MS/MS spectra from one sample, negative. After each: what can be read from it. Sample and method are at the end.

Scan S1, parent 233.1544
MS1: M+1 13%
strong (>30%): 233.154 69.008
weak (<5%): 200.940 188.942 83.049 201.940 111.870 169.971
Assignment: Likely inorganic or metal-containing ion. A better scan would help confirm this. It comes off at 24.2 min. Collision energy 21.5.

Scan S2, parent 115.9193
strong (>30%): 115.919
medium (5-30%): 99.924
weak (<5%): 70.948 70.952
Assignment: Likely inorganic or metal-containing ion. A better scan would help confirm this. It comes off at 24.5 min. Collision energy 21.5.

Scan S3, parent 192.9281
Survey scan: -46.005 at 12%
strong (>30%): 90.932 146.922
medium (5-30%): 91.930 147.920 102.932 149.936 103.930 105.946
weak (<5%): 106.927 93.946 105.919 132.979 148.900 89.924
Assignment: Likely inorganic or metal-containing ion. It comes off at 24.4 min. Collision energy 21.5.

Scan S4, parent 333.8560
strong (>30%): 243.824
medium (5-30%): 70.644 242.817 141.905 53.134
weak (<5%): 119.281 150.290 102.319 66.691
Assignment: Likely inorganic or metal-containing ion. A better scan would help confirm this. It comes off at 24.5 min. Collision energy 21.5.

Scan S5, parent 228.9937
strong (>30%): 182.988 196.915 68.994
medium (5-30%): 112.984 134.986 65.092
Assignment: Ion formula C4H3F6O4-; adduct and structure open. This ion alone may not settle the call. The spectrum may be mixed. It comes off at 24.4 min. Collision energy 21.5.

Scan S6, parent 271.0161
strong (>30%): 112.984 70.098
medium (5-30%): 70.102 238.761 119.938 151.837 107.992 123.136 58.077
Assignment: Likely inorganic or metal-containing ion. A better scan would help confirm this. It comes off at 24.5 min. Collision energy 21.5.

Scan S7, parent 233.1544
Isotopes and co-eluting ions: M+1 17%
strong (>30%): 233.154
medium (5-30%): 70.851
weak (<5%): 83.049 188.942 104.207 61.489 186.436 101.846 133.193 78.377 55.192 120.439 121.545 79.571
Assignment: Likely inorganic or metal-containing ion. A better scan would help confirm this. It comes off at 24.4 min. Collision energy 21.5.

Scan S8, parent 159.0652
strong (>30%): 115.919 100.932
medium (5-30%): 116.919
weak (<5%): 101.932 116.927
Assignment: Likely inorganic or metal-containing ion. The spectrum may be mixed. It comes off at 24.2 min. Collision energy 21.5.

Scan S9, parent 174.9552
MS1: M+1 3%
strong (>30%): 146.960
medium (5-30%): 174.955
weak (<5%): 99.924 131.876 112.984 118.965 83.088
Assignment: Best ion formula, uncertain: C4ClN2O4-. It comes off at 24.5 min. Collision energy 21.5.
Assigned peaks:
- 146.960: C3ClN2O3- loss of CO
- 174.955: C4ClN2O4- (precursor)
Ranked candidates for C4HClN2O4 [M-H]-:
- 1-chloro-1,3-diazinane-2,4,5,6-tetrone, O=C1NC(=O)N(Cl)C(=O)C1=O: 0.13
- O=C1NC(=O)C(=O)N(Cl)C1=O (in silico): 0.09
- something else: 0.78

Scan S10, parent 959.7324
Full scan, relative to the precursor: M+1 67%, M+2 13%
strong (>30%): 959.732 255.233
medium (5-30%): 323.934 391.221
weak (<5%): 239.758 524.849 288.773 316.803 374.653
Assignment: Likely CCCCCCCCCCCCCCCC(=O)OCC(COP(=O)(O)OCC(CO)OC(=O)CCCCCCCCCCCCCCC)OC(=O)CCCCCCCCCCCCCCC or a close isomer (C54H105O11P, [M-H]-). It comes off at 24.3 min. Collision energy 21.5.
Assigned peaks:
- 255.233: C16H31O2-
- 959.732: C54H104O11P- (precursor)
Ranked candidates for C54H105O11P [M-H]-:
- CCCCCCCCCCCCCCCC(=O)OCC(O)COP(=O)(O)OCC(COC(=O)CCCCCCCCCCCCCCC)OC(=O)CCCCCCCCCCCCCCC: 0.30
- CCCCCCCCCCCCCCCCCCCC(=O)OC(COC(=O)CCCCCCCCCCCCCCC)COP(=O)(O)OCC(CO)OC(=O)CCCCCCCCCCC: 0.05
- CCCCCCCCCCCCCCCC(=O)OCC(COP(=O)(O)OCC(CO)OC(=O)CCCCCCCCCCCCCCC)OC(=O)CCCCCCCCCCCCCCC: 0.04
- something else: 0.61

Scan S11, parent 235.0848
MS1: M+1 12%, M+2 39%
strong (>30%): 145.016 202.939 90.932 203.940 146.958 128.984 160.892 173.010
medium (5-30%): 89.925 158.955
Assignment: Likely inorganic or metal-containing ion. It comes off at 24.5 min. Collision energy 21.5.

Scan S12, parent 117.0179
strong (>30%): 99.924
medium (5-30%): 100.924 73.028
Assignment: Likely inorganic or metal-containing ion. The spectrum may be mixed. It comes off at 24.5 min. Collision energy 21.5.

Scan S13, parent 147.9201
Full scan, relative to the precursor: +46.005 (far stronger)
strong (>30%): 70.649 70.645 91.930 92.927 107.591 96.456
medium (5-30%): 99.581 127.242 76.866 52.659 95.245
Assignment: Likely inorganic or metal-containing ion. A better scan would help confirm this. It comes off at 24.5 min. Collision energy 21.5.

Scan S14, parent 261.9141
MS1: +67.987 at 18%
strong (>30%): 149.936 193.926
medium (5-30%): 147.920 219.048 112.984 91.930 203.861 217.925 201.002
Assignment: Likely inorganic or metal-containing ion. It comes off at 24.5 min. Collision energy 21.5.

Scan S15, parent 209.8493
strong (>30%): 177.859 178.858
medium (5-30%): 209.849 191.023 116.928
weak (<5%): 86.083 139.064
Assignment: Likely inorganic or metal-containing ion. It comes off at 24.5 min. Collision energy 21.5.

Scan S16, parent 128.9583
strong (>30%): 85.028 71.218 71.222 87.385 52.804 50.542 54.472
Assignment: Likely inorganic or metal-containing ion. A better scan would help confirm this. The spectrum may be mixed. It comes off at 24.4 min. Collision energy 21.5.

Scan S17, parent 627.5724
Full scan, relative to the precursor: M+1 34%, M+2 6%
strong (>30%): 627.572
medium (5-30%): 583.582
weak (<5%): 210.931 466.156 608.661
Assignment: Best ion formula, uncertain: C42H75O3-. A better scan would help confirm this. It comes off at 24.4 min. Collision energy 21.5.

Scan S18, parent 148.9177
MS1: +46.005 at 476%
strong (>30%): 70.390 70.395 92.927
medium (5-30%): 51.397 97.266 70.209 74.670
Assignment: Likely inorganic or metal-containing ion. A better scan would help confirm this. It comes off at 24.2 min. Collision energy 21.5.

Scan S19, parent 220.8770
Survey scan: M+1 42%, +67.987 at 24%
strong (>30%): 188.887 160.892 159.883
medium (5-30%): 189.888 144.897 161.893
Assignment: Likely inorganic or metal-containing ion. It comes off at 24.3 min. Collision energy 21.5.

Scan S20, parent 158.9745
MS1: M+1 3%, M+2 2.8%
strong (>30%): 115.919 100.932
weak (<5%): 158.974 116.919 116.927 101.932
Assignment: Likely inorganic or metal-containing ion. It comes off at 24.5 min. Collision energy 21.5.

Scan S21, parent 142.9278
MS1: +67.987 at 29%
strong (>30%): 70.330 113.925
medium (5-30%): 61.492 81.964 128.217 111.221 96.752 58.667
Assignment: Likely inorganic or metal-containing ion. A better scan would help confirm this. It comes off at 24.5 min. Collision energy 21.5.

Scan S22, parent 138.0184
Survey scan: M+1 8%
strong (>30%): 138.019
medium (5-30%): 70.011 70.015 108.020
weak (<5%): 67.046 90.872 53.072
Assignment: Likely inorganic or metal-containing ion. A better scan would help confirm this. It comes off at 24.5 min. Collision energy 21.5.

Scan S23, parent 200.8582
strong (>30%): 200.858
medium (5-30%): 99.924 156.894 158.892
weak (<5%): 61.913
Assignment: Likely inorganic or metal-containing ion. It comes off at 24.5 min. Collision energy 21.5.

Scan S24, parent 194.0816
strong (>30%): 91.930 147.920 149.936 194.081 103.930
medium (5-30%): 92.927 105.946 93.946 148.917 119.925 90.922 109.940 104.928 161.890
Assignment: Likely inorganic or metal-containing ion. The spectrum may be mixed. It comes off at 24.3 min. Collision energy 21.5.

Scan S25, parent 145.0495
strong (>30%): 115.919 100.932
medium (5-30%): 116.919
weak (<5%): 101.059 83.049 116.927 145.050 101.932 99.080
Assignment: Likely inorganic or metal-containing ion. The spectrum may be mixed. It comes off at 24.5 min. Collision energy 21.5.

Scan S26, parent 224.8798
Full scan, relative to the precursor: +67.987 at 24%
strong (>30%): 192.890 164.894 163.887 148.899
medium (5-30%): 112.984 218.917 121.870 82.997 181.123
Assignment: Likely inorganic or metal-containing ion. It comes off at 24.5 min. Collision energy 21.5.

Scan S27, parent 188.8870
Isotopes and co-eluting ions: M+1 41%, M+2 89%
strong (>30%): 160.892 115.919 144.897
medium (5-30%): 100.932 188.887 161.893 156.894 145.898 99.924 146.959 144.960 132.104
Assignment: Likely inorganic or metal-containing ion. It comes off at 24.5 min. Collision energy 21.5.

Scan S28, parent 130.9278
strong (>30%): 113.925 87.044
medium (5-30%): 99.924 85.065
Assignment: Likely inorganic or metal-containing ion. The spectrum may be mixed. It comes off at 24.5 min. Collision energy 21.5.

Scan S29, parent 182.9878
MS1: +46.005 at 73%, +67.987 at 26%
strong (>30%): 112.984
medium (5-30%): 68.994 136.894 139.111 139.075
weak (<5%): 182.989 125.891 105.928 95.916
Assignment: Likely inorganic or metal-containing ion. A better scan would help confirm this. It comes off at 24.3 min. Collision energy 21.5.

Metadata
Organism: Solanum lycopersicum
MS platform: Thermo Q Exactive Plus Orbitrap
Study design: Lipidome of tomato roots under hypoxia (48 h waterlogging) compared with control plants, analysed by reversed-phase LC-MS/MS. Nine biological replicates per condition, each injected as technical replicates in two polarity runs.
Strain: Moneymaker
Method: C30 reversed phase, negative mode
Treatment: hypoxia (48 h waterlogging)
Material: roots
Extract: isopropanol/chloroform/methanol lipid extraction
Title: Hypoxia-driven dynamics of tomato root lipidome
